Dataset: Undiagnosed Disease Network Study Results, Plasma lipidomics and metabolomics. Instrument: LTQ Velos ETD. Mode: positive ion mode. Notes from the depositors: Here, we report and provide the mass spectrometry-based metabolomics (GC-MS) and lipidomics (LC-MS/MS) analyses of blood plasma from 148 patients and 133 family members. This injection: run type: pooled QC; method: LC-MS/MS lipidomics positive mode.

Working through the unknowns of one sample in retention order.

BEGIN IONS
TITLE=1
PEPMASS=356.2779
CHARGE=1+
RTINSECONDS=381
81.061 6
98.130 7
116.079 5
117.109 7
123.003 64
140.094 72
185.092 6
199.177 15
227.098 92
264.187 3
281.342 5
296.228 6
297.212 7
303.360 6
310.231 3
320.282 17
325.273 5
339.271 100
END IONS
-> Ion formula probably C20H38NO4+. A better scan would help confirm this. Much of the strong signal is not assigned to this ion.

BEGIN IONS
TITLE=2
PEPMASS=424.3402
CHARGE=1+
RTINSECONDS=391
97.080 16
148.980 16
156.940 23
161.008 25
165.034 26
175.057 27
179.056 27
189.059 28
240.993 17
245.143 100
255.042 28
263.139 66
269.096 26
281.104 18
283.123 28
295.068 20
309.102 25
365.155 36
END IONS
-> Ion formula probably C25H46NO4+. A better scan would help confirm this.

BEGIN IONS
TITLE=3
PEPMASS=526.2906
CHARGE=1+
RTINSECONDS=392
180.957 2
385.236 100 C24H33O4+
467.190 3
508.226 20
509.318 2
END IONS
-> Ion formula probably C27H45NO7P+.

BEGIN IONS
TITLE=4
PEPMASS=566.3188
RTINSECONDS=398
104.107 37 C5H14NO+
146.982 5 C2H5NaO4P+
361.274 1
383.255 2
507.247 100 C25H41NaO7P+ (C3H9N lost)
566.320 13 precursor
END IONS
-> Likely the lipid LPC 20:4 (C28H50NO7P, [M+Na]+).

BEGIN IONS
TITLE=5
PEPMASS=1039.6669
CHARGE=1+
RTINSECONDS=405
104.107 55 C5H14NO+
105.110 2
125.000 3
184.073 100 C5H15NO4P+
185.077 3
258.110 3
337.273 2
502.328 17
503.332 4
520.339 96
521.342 20
534.354 1
END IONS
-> Ion formula probably C52H101N2O14P2+.

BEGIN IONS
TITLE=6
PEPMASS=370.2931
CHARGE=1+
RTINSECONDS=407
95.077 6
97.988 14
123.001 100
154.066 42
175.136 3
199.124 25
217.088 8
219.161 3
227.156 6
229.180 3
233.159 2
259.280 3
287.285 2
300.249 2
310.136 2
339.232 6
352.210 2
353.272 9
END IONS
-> Composition C21H40NO4+; not identified further. A better scan would help confirm this.

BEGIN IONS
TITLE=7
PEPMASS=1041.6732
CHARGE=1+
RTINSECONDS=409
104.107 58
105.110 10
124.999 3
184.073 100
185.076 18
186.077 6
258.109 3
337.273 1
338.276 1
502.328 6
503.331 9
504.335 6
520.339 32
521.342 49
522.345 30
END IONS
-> Ion formula probably C52H101N2O14P2+. What was isolated is the M+2 isotope of that ion.

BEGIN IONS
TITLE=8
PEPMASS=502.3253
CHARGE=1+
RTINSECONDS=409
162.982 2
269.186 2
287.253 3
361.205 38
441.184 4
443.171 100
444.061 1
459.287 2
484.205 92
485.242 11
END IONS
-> Ion formula probably C26H49NO6P+. A better scan would help confirm this.

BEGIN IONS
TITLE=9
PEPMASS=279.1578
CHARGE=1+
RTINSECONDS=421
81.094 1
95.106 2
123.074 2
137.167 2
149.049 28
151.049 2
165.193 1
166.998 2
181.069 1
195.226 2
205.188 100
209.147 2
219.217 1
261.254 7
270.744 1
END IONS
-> Composition C16H23O4+; not identified further. A better scan would help confirm this. Much of the strong signal is not assigned to this ion.

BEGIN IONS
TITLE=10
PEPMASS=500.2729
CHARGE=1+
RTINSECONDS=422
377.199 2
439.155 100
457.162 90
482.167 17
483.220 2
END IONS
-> Composition C23H44NNaO7P+; not identified further. A better scan would help confirm this. Much of the strong signal is not assigned to this ion.

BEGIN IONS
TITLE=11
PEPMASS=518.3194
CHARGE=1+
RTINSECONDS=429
104.107 2
146.982 100 C2H5NaO4P+
239.237 1
257.248 1
313.273 70 C19H37O3+
335.255 3
459.248 100 C21H41NaO7P+ (C3H9N lost)
518.321 22 precursor
END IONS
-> A weak lead: LPC 16:0, C24H50NO7P, [M+Na]+.

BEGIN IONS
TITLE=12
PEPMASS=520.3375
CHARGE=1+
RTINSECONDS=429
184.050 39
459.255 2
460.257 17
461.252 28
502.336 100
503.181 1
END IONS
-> Ion formula probably C26H51NO7P+. Much of the strong signal is not assigned to this ion.

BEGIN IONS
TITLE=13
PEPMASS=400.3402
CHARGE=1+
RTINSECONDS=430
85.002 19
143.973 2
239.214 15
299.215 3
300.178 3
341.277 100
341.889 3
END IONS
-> Composition C23H46NO4+; not identified further. Much of the strong signal is not assigned to this ion.

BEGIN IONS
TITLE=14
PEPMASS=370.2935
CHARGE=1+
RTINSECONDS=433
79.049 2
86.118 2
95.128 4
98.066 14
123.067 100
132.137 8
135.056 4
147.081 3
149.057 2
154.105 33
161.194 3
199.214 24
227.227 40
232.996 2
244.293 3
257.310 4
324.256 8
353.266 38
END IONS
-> Ion formula probably C21H40NO4+. A better scan would help confirm this.

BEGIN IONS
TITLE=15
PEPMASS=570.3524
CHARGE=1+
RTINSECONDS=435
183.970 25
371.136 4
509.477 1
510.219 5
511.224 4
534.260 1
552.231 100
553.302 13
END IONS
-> Composition C30H53NO7P+; not identified further. A better scan would help confirm this. Much of the strong signal is not assigned to this ion.
